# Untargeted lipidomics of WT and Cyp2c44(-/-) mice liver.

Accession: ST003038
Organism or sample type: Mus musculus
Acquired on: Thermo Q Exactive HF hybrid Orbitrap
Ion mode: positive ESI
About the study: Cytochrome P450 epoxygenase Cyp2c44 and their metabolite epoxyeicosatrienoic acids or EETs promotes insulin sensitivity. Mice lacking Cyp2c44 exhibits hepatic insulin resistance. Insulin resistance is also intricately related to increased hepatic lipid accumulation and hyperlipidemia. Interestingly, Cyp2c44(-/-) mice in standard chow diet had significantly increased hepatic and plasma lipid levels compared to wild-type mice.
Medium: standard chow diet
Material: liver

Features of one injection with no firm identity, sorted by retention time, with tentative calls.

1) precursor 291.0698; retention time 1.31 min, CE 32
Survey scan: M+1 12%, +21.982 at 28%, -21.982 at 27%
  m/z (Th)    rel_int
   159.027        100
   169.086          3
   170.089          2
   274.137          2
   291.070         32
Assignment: Likely Inosine, O=c1nc[nH]c2c1ncn2C1OC(CO)C(O)C1O (C10H12N4O5, [M+Na]+).
Fragment ions: 291.070: C10H12N4NaO5+ (precursor) | 159.027: C5H4N4NaO+ loss of C5H8O4
Candidates for C10H12N4O5 [M+Na]+, with the chance of each: 0.74 Inosine, O=c1nc[nH]c2c1ncn2C1OC(CO)C(O)C1O | 0.06 Allopurinol riboside, OCC1OC(n2ncc3c(O)ncnc32)C(O)C1O | 0.20 something else

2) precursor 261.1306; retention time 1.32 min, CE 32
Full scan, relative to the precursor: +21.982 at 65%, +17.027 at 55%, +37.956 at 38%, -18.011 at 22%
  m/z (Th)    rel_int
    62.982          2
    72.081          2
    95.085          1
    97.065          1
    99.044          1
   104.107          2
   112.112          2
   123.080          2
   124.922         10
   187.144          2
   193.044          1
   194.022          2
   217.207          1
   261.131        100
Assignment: Tentative composition C10H22NaO6+. Another ion of the same compound would help confirm this.

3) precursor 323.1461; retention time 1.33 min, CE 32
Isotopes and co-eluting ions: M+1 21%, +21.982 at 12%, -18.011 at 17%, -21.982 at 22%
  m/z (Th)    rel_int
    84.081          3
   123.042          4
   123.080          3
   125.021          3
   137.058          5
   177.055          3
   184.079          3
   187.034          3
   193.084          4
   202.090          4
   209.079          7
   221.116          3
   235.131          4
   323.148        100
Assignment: Small ions: 84.081 C5H10N+. Commonly read as 84.081 (lysine or pipecolate immonium), though other structures fit.

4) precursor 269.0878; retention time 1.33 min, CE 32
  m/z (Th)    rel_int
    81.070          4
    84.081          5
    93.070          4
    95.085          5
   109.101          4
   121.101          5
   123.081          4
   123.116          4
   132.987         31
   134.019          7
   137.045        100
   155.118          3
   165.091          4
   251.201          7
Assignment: Tentative composition C10H13N4O5+. The spectrum may be mixed.
Fragment ions: 137.045: C5H5N4O+ loss of C5H8O4 | 132.987: C2HN2O5+ loss of C8H12N2 | 95.085: C7H11+ loss of C3H2N4O5 | 84.081: C5H10N+ loss of C5H3N3O5 | 81.070: C6H9+ loss of C4H4N4O5
Candidates for C10H12N4O5 [M+H]+, with the chance of each: 0.26 Inosine, O=c1nc[nH]c2c1ncn2C1OC(CO)C(O)C1O | 0.11 Allopurinol riboside, OCC1OC(n2ncc3c(O)ncnc32)C(O)C1O | 0.63 something else

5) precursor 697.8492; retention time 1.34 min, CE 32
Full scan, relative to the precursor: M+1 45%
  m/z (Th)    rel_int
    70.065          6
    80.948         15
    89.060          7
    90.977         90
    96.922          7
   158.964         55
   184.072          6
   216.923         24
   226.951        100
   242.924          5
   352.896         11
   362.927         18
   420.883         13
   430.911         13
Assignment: Reads as inorganic or metal-containing ion.

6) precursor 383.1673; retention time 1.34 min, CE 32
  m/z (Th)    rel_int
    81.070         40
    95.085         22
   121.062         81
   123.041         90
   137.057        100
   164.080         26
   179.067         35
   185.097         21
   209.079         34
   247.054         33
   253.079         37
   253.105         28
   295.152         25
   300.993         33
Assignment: Small ions: 95.085 C7H11+, 81.070 C6H9+. The spectrum may be mixed.

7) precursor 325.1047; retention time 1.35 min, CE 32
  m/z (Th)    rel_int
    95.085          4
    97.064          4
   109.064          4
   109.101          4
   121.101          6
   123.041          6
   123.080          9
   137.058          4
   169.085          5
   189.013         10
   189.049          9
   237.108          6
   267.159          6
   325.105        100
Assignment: Small ions: 109.101 C8H13+, 95.085 C7H11+. The spectrum may be mixed.

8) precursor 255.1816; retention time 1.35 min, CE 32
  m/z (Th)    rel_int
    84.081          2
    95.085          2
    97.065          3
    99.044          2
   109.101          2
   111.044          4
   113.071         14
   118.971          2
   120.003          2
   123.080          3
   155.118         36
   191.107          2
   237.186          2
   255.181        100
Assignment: C12H23N4O2+; most likely C12H22N4O2 as [M+H]+. No structure assigned. The spectrum may be mixed.
Fragment ions: 255.181: C12H23N4O2+ (precursor) | 155.118: C8H15N2O+ loss of C4H8N2O | 113.071: C5H9N2O+ loss of C7H14N2O | 111.044: C6H7O2+ loss of C6H16N4 | 109.101: C8H13+ loss of C4H10N4O2 | 99.044: C5H7O2+ loss of C7H16N4 | 97.065: C6H9O+ loss of C6H14N4O | 95.085: C7H11+ loss of C5H12N4O2 | 84.081: C5H10N+ loss of C7H13N3O2
Candidates for C12H22N4O2 [M+H]+, with the chance of each: 0.13 O=C1NCCCN1CCCCN1CCCNC1=O (in silico) | 0.87 something else

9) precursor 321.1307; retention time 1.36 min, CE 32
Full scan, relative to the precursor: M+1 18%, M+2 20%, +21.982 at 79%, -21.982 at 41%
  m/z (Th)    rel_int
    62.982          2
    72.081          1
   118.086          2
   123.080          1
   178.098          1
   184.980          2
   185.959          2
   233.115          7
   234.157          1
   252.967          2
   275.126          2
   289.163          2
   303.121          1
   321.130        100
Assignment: Precursor loses CH2O2 to 275.126. Small ions: 118.086 C5H12NO2+, 72.081 C4H10N+.

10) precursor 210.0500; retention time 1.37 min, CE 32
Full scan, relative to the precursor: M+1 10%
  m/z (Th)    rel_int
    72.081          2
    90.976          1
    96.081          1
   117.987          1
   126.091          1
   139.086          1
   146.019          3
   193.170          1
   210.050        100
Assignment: Unknown.

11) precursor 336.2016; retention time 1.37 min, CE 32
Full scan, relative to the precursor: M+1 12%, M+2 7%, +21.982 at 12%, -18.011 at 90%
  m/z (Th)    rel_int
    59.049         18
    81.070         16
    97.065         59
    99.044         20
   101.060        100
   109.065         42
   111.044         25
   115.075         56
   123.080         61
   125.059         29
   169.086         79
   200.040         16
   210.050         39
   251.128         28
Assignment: C15H30NO7+; most likely C15H26O7 as [M+NH4]+. No structure assigned.
Fragment ions: 251.128: C14H19O4+ loss of CH11NO3 | 169.086: C9H13O3+ loss of C6H17NO4 | 125.059: C7H9O2+ | 115.075: C6H11O2+ | 111.044: C6H7O2+ | 109.065: C7H9O+ | 101.060: C5H9O2+ | 99.044: C5H7O2+ | 97.065: C6H9O+ | 81.070: C6H9+ | 59.049: C3H7O+

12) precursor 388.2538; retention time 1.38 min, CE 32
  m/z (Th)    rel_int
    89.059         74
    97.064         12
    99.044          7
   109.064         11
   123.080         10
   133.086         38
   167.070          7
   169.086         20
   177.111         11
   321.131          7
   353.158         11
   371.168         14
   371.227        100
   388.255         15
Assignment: Likely Octaethylene glycol, OCCOCCOCCOCCOCCOCCOCCOCCO (C16H34O9, [M+NH4]+). The spectrum may be mixed.
Fragment ions: 388.255: C16H38NO9+ (precursor) | 371.227: C16H35O9+ loss of NH3 | 177.111: C8H17O4+ from *CCOCCOCCOCCO | 169.086: C9H13O3+ | 167.070: C9H11O3+ | 133.086: C6H13O3+ from *CCOCCOCCO | 109.064: C7H9O+ | 99.044: C5H7O2+ | 97.064: C6H9O+ | 89.059: C4H9O2+ from *CCOCCO
Candidates for C16H34O9 [M+NH4]+, with the chance of each: 0.85 Octaethylene glycol, OCCOCCOCCOCCOCCOCCOCCOCCO | 0.15 something else

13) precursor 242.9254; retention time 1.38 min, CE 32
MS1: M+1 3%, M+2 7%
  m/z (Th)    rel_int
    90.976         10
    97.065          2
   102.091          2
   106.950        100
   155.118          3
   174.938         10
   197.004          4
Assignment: Probably not a sample metabolite as such: salt cluster ion, C3H3O6Na3K+.

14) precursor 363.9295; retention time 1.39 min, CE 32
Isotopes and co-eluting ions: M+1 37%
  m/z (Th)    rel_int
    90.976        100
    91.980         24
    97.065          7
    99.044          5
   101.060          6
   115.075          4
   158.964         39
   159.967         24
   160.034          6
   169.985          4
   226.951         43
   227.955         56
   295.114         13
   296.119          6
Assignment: Reads as inorganic or metal-containing ion.

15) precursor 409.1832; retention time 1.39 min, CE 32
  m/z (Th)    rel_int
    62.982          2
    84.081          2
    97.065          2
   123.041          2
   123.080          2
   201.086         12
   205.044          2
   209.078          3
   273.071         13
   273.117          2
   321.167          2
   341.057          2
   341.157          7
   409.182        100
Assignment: Small ions: 84.081 C5H10N+. The spectrum may be mixed.

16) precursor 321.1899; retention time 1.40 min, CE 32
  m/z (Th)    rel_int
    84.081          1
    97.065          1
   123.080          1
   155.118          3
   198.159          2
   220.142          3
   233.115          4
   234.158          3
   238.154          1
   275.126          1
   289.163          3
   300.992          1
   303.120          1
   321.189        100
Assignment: Tentative composition C14H26N4NaO3+. The spectrum may be mixed.
Fragment ions: 321.189: C14H26N4NaO3+ (precursor) | 289.163: C13H22N4NaO2+ loss of CH4O | 234.158: C11H21N3NaO+ loss of C3H5NO2 | 233.115: C12H18NaO3+ loss of C2H8N4 | 220.142: C10H19N3NaO+ loss of C4H7NO2 | 198.159: C10H20N3O+ loss of C4H6NNaO2 | 155.118: C8H15N2O+ loss of C6H11N2NaO2 | 97.065: C6H9O+ | 84.081: C5H10N+

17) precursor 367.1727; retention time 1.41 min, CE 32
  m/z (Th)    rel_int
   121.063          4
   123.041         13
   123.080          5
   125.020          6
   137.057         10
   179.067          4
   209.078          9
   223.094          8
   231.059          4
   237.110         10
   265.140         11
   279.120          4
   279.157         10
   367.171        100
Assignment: No confident match or formula. The spectrum may be mixed.

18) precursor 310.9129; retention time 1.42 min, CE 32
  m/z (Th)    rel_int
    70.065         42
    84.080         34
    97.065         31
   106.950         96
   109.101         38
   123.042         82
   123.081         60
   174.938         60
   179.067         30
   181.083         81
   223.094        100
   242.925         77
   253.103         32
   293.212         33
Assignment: Small ions: 109.101 C8H13+, 84.080 C5H10N+, 70.065 C4H8N+. Commonly read as 84.080 (lysine or pipecolate immonium), 70.065 (proline immonium), though other structures fit. The spectrum may be mixed.

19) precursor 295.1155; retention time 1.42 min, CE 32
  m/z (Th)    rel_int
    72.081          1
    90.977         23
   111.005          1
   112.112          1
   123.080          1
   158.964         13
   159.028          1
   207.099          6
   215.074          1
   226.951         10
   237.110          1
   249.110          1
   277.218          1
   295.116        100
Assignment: Tentative composition C13H20NaO6+. This scan alone may not settle the call. The spectrum may be mixed.

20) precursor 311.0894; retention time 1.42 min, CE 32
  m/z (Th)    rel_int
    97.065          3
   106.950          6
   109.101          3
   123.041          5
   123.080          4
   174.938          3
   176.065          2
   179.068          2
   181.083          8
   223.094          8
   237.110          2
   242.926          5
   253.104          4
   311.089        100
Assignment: Small ions: 109.101 C8H13+. The spectrum may be mixed.

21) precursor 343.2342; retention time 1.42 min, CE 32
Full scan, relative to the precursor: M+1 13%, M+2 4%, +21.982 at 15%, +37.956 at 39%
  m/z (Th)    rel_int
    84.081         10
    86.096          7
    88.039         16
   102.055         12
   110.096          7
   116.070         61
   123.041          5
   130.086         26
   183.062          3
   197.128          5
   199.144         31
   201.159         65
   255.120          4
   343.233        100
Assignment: Small ions: 116.070 C5H10NO2+, 110.096 C7H12N+, 102.055 C4H8NO2+, 88.039 C3H6NO2+, 86.096 C5H12N+, 84.081 C5H10N+. Formula candidates: C16H31N4O4+ 0.32.

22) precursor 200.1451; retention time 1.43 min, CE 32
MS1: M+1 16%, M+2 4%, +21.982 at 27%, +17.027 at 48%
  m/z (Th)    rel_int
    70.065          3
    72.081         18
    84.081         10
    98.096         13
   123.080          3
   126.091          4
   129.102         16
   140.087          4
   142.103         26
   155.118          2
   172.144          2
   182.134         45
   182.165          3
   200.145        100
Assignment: Precursor loses H2O to 182.134. Small ions: 98.096 C6H12N+, 84.081 C5H10N+, 72.081 C4H10N+, 70.065 C4H8N+. Commonly read as 84.081 (lysine or pipecolate immonium), though other structures fit.

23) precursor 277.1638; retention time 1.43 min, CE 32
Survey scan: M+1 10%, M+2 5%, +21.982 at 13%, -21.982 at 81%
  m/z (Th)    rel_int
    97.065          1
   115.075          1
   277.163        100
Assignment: C12H22N4NaO2+; most likely C12H22N4O2 as [M+Na]+. No structure assigned. Another ion of the same compound would help confirm this.
Fragment ions: 277.163: C12H22N4NaO2+ (precursor) | 115.075: C6H11O2+ loss of C6H11N4Na | 97.065: C6H9O+ loss of C6H13N4NaO

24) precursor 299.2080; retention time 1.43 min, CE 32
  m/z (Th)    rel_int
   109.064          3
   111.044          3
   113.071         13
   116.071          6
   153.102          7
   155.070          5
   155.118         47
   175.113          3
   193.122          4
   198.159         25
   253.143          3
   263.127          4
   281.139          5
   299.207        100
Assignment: Small ions: 116.071 C5H10NO2+, 113.071 C5H9N2O+. Formula candidates: C14H27N4O3+ 0.38. The spectrum may be mixed.

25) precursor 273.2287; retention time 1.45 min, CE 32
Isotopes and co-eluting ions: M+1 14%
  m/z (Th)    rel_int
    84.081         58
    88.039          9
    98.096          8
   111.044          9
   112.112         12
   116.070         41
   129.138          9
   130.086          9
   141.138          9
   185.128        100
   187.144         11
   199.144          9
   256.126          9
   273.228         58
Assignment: C13H29N4O2+; most likely C13H28N4O2 as [M+H]+. No structure assigned.
Fragment ions: 273.228: C13H29N4O2+ (precursor) | 199.144: C10H19N2O2+ loss of C3H10N2 | 187.144: C9H19N2O2+ loss of C4H10N2 | 185.128: C9H17N2O2+ loss of C4H12N2 | 141.138: C8H17N2+ loss of C5H12N2O2 | 130.086: C6H12NO2+ loss of C7H17N3 | 129.138: C7H17N2+ loss of C6H12N2O2 | 116.070: C5H10NO2+ loss of C8H19N3 | 112.112: C7H14N+ loss of C6H15N3O2 | 111.044: C6H7O2+ loss of C7H22N4 | 98.096: C6H12N+ loss of C7H17N3O2 | 88.039: C3H6NO2+ loss of C10H23N3 | 84.081: C5H10N+ loss of C8H19N3O2

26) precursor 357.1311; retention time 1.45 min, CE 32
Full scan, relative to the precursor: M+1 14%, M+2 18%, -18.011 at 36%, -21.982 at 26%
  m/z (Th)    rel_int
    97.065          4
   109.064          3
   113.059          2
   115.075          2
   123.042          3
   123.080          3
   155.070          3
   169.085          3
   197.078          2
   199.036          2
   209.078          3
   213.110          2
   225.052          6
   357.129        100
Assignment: C15H26KO7+; most likely C15H26O7 as [M+K]+. No structure assigned. Another ion of the same compound would help confirm this.
Fragment ions: 357.129: C15H26KO7+ (precursor) | 225.052: C9H14KO4+ loss of C6H12O3 | 199.036: C7H12KO4+ loss of C8H14O3 | 169.085: C9H13O3+ loss of C6H13KO4 | 155.070: C8H11O3+ | 115.075: C6H11O2+ | 113.059: C6H9O2+ | 109.064: C7H9O+ | 97.065: C6H9O+

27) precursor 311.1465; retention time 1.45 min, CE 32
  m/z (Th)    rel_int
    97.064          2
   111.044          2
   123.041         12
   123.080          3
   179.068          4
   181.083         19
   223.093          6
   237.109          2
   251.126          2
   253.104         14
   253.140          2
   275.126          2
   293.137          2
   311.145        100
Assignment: Tentative composition C14H24NaO6+. The spectrum may be mixed.
Fragment ions: 311.145: C14H24NaO6+ (precursor) | 293.137: C14H22NaO5+ loss of H2O | 253.140: C12H22NaO4+ loss of C2H2O2 | 253.104: C11H18NaO5+ loss of C3H6O | 251.126: C12H20NaO4+ loss of C2H4O2 | 237.109: C11H18NaO4+ loss of C3H6O2 | 223.093: C10H16NaO4+ loss of C4H8O2 | 181.083: C8H14NaO3+ loss of C6H10O3 | 179.068: C8H12NaO3+ loss of C6H12O3 | 123.041: C5H8NaO2+ loss of C9H16O4 | 111.044: C6H7O2+ | 97.064: C6H9O+

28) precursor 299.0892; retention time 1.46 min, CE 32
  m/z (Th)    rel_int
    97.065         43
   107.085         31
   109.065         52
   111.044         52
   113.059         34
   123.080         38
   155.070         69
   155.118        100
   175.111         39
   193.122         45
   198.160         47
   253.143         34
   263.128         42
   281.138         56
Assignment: Small ions: 107.085 C8H11+. The spectrum may be mixed.

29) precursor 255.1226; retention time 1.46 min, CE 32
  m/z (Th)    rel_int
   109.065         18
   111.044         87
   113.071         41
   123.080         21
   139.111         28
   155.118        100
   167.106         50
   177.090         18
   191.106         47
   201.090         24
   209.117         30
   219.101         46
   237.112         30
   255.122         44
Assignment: C13H19O5+; most likely C13H18O5 as [M+H]+. No structure assigned. The spectrum may be mixed.
Fragment ions: 255.122: C13H19O5+ (precursor) | 237.112: C13H17O4+ loss of H2O | 219.101: C13H15O3+ loss of 2 H2O | 209.117: C12H17O3+ loss of CH2O2 | 201.090: C13H13O2+ loss of 3 H2O | 191.106: C12H15O2+ loss of CH2O2 + H2O | 177.090: C11H13O2+ loss of C2H6O3 | 167.106: C10H15O2+ loss of C3H4O3 | 139.111: C9H15O+ loss of C4H4O4 | 111.044: C6H7O2+ loss of C7H12O3 | 109.065: C7H9O+ loss of C6H10O4
Candidates for C13H18O5 [M+H]+, with the chance of each: 0.12 CC(=O)C(CC(=O)O)C1=C(O)CC(C)(C)CC1=O | 0.88 something else
